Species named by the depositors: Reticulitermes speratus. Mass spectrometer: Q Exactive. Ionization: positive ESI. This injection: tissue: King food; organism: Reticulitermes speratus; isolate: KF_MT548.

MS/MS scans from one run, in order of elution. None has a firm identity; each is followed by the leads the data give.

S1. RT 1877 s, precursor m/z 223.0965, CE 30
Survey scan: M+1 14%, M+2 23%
55.055: 2, 57.071: 5 (C4H9+), 72.938: 2, 87.045: 22 (C4H7O2+), 88.048: 2, 89.061: 20 (C4H9O2+), 97.008: 10, 101.097: 7, 107.071: 8 (C4H11O3+), 113.964: 6
131.975: 3, 133.086: 7, 139.915: 2, 141.959: 9, 145.123: 3, 149.024: 100 (C8H5O3+ (loss of C4H10O)), 150.027: 8, 151.097: 8, 159.970: 12, 163.039: 6 (C9H7O3+ (loss of C3H8O))
163.133: 4, 177.055: 25 (C10H9O3+ (loss of C2H6O)), 178.058: 3, 191.071: 3, 200.973: 2, 202.016: 4, 207.160: 5, 209.082: 4 (C11H13O4+ (loss of CH2))
Interpretation: Likely Diethyl phthalate, CCOC(=O)c1ccccc1C(=O)OCC (C12H14O4, [M+H]+). Class: Benzene and substituted derivatives.
Chance of each structure for C12H14O4 [M+H]+: Diethyl phthalate, CCOC(=O)c1ccccc1C(=O)OCC, p=0.85 | other, p=0.15

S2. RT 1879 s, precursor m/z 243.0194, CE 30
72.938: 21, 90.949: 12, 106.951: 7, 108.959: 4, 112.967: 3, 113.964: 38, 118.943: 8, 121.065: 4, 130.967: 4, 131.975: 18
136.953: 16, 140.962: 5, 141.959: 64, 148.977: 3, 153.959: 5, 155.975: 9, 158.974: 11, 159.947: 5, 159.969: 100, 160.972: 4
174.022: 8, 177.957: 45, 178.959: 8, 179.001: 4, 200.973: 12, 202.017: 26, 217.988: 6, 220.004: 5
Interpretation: Reads as inorganic or metal-containing ion. The spectrum may be mixed.

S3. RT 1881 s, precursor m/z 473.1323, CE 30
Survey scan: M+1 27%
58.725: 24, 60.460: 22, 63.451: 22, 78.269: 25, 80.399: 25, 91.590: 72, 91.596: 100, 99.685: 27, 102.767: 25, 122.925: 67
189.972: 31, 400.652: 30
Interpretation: Ion formula probably C21H26KN2O8+. Another ion of the same compound would help confirm this. Much of the strong signal is not assigned to this ion.
